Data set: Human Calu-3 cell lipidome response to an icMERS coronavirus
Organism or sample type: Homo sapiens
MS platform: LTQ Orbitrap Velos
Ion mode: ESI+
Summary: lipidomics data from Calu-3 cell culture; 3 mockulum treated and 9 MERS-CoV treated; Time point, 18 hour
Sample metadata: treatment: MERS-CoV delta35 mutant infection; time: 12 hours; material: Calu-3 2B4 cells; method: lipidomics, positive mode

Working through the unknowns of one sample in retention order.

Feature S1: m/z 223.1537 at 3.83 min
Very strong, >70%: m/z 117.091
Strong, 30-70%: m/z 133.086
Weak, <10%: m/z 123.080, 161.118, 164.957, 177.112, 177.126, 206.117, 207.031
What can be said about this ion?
Tentatively 3,6,9,12-Tetraoxatetradecan-1-ol, CCOCCOCCOCCOCCO (C10H22O5, [M+H]+). Class: Organooxygen compounds.
Structure candidates for C10H22O5 [M+H]+, most likely first: 0.68 3,6,9,12-Tetraoxatetradecan-1-ol, CCOCCOCCOCCOCCO; 0.32 not listed
Peak formulas, by exact mass: 177.112 C8H17O4+ (loss of C2H6O); 161.118 C8H17O3+ (loss of C2H6O2); 133.086 C6H13O3+ (loss of C4H10O2); 123.080 C8H11O+; 117.091 C6H13O2+

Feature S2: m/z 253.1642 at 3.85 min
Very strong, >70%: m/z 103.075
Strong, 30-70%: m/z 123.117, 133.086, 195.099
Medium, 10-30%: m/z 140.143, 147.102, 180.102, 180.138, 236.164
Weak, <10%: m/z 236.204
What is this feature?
Small ions: 147.102 C7H15O3+, 140.143 C9H18N+, 133.086 C6H13O3+, 103.075 C5H11O2+.

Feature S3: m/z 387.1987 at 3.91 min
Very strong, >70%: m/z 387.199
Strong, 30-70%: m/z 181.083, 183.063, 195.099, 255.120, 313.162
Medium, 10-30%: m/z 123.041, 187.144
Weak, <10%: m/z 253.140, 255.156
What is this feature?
Likely formula C17H32O8 ([M+Na]+, ion C17H32NaO8+).
Peak formulas, by exact mass: 387.199 precursor; 313.162 C14H26NaO6+ (loss of C3H6O2); 255.156 C12H24NaO4+; 255.120 C11H20NaO5+; 253.140 C12H22NaO4+; 195.099 C9H16NaO3+; 183.063 C7H12NaO4+; 181.083 C8H14NaO3+; 123.041 C5H8NaO2+

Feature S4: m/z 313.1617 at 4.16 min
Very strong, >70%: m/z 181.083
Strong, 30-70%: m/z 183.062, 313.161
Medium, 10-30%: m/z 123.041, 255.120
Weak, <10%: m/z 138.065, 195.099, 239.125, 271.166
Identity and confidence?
Likely formula C14H26O6 ([M+Na]+, ion C14H26NaO6+).
Peak formulas, by exact mass: 313.161 precursor; 255.120 C11H20NaO5+ (loss of C3H6O); 239.125 C11H20NaO4+ (loss of C3H6O2); 195.099 C9H16NaO3+; 183.062 C7H12NaO4+; 181.083 C8H14NaO3+; 123.041 C5H8NaO2+

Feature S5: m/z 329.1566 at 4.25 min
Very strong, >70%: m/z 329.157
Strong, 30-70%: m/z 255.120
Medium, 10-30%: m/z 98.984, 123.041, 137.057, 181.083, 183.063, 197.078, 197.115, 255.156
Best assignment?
Tentative formulas, best first: C14H26NaO7+ (98% of fragment height). Neutral losses: C2H2O3 to 255.156, C5H8O4 to 197.115.

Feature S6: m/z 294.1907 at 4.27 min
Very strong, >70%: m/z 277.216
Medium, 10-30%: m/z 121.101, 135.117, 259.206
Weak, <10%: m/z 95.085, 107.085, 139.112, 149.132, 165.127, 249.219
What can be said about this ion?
Not annotated.

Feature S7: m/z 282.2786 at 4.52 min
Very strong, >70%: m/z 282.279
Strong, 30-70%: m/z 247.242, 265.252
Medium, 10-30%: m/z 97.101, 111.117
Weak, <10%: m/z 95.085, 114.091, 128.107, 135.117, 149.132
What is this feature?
A weak lead: FA 18:1 amide, C18H35NO, [M+H]+.
Peak formulas, by exact mass: 282.279 precursor; 265.252 C18H33O+ (loss of NH3); 247.242 C18H31+ (loss of H2O + NH3); 149.132 C11H17+; 135.117 C10H15+; 128.107 C7H14NO+; 114.091 C6H12NO+; 111.117 C8H15+; 97.101 C7H13+; 95.085 C7H11+

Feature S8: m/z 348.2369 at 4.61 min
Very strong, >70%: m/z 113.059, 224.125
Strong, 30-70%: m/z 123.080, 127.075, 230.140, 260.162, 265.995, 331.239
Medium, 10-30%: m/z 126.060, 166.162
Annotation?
Best ion formula, uncertain: C17H34NO6+.
Structure candidates for C17H30O6 [M+NH4]+, most likely first: 0.11 CC(C)OC(=O)C1CC1CCC(C)OC1OC(C)C(O)CC1O; 0.03 oscr#17, CC1OC(OCCCCCCCCC=CC(=O)O)C(O)CC1O; 0.86 not listed
Peak formulas, by exact mass: 127.075 C7H11O2+; 123.080 C8H11O+; 113.059 C6H9O2+

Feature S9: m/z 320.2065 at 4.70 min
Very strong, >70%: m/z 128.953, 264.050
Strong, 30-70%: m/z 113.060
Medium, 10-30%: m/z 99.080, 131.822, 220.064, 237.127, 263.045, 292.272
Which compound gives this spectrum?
Small ions: 113.060 C6H9O2+, 99.080 C6H11O+.

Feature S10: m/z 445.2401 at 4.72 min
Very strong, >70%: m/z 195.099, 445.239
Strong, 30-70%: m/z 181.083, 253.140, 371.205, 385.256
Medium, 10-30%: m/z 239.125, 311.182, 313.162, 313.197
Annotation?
Best ion formula, uncertain: C20H38NaO9+.
Peak formulas, by exact mass: 445.239 precursor; 313.197 C15H30NaO5+; 313.162 C14H26NaO6+; 311.182 C15H28NaO5+; 253.140 C12H22NaO4+; 239.125 C11H20NaO4+; 195.099 C9H16NaO3+; 181.083 C8H14NaO3+

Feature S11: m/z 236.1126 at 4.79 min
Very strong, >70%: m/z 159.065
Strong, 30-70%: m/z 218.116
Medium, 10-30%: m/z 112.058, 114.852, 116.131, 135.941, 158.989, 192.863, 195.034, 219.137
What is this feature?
Best ion formula, uncertain: C9H18NO6+. This scan alone may not settle the call.

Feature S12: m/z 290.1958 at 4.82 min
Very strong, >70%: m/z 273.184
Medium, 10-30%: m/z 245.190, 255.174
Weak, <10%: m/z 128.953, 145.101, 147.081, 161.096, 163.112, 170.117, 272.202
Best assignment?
Small ions: 170.117 C9H16NO2+.

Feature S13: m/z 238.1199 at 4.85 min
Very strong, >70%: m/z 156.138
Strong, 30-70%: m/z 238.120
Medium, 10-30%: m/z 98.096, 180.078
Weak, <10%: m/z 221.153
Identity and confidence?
Tentative formulas, best first: C9H21NO4P+ (91% of fragment height). Small ions: 156.138 C9H18NO+, 98.096 C6H12N+.

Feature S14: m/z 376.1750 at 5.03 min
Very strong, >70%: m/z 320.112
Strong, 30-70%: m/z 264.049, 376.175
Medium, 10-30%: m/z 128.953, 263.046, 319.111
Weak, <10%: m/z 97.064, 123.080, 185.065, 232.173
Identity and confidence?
Best ion formula, uncertain: C20H26NO6+. This scan alone may not settle the call.
Peak formulas, by exact mass: 376.175 precursor; 320.112 C16H18NO6+ (loss of C4H8); 264.049 C12H10NO6+; 123.080 C8H11O+; 97.064 C6H9O+

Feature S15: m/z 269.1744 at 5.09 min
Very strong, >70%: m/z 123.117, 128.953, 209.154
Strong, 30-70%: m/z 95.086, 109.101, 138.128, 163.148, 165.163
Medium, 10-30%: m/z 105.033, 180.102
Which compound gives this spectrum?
Neutral losses: C2H4O2 to 209.154, C6H10O4 to 123.117. Small ions: 165.163 C12H21+, 163.148 C12H19+, 138.128 C9H16N+, 123.117 C9H15+, 109.101 C8H13+, 95.086 C7H11+.

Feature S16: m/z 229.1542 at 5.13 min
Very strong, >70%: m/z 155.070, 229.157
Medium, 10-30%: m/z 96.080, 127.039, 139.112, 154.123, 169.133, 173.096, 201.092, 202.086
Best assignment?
The ion is C11H21N2O3+. This scan alone may not settle the call.
Peak formulas, by exact mass: 229.157 precursor; 169.133 C9H17N2O+ (loss of C2H4O2); 155.070 C8H11O3+ (loss of C3H10N2); 154.123 C9H16NO+ (loss of C2H5NO2); 139.112 C9H15O+ (loss of C2H6N2O2); 127.039 C6H7O3+; 96.080 C6H10N+

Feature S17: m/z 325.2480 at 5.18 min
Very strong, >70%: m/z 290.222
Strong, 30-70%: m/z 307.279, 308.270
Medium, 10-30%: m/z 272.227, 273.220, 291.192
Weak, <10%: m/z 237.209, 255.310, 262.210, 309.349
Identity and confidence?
Best ion formula, uncertain: C18H33N2O3+. This scan alone may not settle the call. Much of the strong signal is not assigned to this ion.

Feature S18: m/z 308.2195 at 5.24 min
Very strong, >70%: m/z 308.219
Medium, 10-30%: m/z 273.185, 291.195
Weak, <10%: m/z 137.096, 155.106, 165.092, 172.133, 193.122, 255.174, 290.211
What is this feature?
Small ions: 172.133 C9H18NO2+, 155.106 C9H15O2+.

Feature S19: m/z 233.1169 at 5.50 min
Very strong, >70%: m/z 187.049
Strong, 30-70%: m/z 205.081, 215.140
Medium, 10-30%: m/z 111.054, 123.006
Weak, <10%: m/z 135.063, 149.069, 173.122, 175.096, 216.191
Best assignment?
The ion is C14H17O3+. This scan alone may not settle the call. Much of the strong signal is not assigned to this ion.

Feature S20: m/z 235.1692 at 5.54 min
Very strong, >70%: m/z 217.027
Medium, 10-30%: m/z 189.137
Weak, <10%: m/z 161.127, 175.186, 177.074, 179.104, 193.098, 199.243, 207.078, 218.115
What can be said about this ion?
Best ion formula, uncertain: C15H23O2+. This scan alone may not settle the call. Much of the strong signal is not assigned to this ion.

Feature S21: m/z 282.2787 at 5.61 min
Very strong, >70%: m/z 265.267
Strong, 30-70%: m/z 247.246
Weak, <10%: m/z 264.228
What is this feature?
The ion is C18H36NO+. This scan alone may not settle the call. Much of the strong signal is not assigned to this ion.

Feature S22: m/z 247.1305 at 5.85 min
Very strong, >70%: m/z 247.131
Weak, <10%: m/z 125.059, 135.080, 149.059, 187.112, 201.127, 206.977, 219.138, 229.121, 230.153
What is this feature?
Small ions: 135.080 C9H11O+.

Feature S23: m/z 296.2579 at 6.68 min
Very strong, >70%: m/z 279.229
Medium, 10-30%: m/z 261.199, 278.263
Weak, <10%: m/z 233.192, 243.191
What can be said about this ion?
The ion is C18H34NO2+. This scan alone may not settle the call.

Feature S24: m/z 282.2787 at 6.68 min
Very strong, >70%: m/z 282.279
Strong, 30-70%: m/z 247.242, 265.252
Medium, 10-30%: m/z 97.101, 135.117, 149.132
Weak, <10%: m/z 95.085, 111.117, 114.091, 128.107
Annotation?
A weak lead: FA 18:1 amide, C18H35NO, [M+H]+.
Peak formulas, by exact mass: 282.279 precursor; 265.252 C18H33O+ (loss of NH3); 247.242 C18H31+ (loss of H2O + NH3); 149.132 C11H17+; 135.117 C10H15+; 128.107 C7H14NO+; 114.091 C6H12NO+; 111.117 C8H15+; 97.101 C7H13+; 95.085 C7H11+

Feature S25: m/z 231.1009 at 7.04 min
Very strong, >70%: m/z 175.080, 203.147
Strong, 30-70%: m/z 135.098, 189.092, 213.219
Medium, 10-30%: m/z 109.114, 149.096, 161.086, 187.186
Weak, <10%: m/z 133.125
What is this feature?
The ion is C14H15O3+. This scan alone may not settle the call. Much of the strong signal is not assigned to this ion.

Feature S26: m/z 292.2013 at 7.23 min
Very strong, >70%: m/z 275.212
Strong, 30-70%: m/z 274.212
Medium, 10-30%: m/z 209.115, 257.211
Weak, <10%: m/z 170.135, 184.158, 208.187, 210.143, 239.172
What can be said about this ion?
Best ion formula, uncertain: C16H26N3O2+. This scan alone may not settle the call.

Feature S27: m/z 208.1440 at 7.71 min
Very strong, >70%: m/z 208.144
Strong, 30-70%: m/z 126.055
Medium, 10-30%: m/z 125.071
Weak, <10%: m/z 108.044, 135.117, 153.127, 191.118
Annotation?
Best ion formula, uncertain: C11H18N3O+.

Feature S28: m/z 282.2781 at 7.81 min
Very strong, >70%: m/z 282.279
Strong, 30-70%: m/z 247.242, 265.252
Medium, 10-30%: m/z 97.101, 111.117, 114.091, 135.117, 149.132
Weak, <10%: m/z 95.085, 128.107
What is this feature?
A weak lead: FA 18:1 amide, C18H35NO, [M+H]+.
Peak formulas, by exact mass: 282.279 precursor; 265.252 C18H33O+ (loss of NH3); 247.242 C18H31+ (loss of H2O + NH3); 149.132 C11H17+; 135.117 C10H15+; 128.107 C7H14NO+; 114.091 C6H12NO+; 111.117 C8H15+; 97.101 C7H13+; 95.085 C7H11+

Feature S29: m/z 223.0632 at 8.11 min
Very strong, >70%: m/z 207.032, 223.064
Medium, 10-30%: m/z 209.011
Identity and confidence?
Reads as siloxane background ion.

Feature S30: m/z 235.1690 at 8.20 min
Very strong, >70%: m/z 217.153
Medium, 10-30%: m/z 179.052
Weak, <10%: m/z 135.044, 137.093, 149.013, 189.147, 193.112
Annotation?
The ion is C15H23O2+. This scan alone may not settle the call. Much of the strong signal is not assigned to this ion.

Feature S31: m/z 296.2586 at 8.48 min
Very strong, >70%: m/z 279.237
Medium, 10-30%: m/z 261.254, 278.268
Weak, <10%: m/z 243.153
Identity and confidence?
The ion is C18H34NO2+. This scan alone may not settle the call. Much of the strong signal is not assigned to this ion.

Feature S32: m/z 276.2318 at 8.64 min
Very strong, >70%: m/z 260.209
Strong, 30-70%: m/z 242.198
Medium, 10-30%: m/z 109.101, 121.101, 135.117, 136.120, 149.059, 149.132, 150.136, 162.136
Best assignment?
The ion is C18H30NO+. This scan alone may not settle the call. Much of the strong signal is not assigned to this ion.

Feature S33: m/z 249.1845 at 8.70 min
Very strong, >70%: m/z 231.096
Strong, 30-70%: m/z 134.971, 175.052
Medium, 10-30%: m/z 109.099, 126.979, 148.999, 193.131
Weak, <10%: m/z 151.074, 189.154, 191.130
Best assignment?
The ion is C16H25O2+. This scan alone may not settle the call. Much of the strong signal is not assigned to this ion.

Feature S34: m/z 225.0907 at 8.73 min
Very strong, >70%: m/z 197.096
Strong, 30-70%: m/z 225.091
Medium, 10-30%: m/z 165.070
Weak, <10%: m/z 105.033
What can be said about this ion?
Tentatively methyl 2-hydroxy-2,2-diphenylacetate, COC(=O)C(O)(c1ccccc1)c1ccccc1 (C15H14O3, [M+H-H2O]+).
Structure candidates for C15H14O3 [M+H-H2O]+, most likely first: 0.69 methyl 2-hydroxy-2,2-diphenylacetate, COC(=O)C(O)(c1ccccc1)c1ccccc1; 0.31 not listed
Peak formulas, by exact mass: 225.091 precursor; 197.096 C14H13O+ (loss of CO); 165.070 C13H9+ (loss of C2H4O2); 105.033 C7H5O+
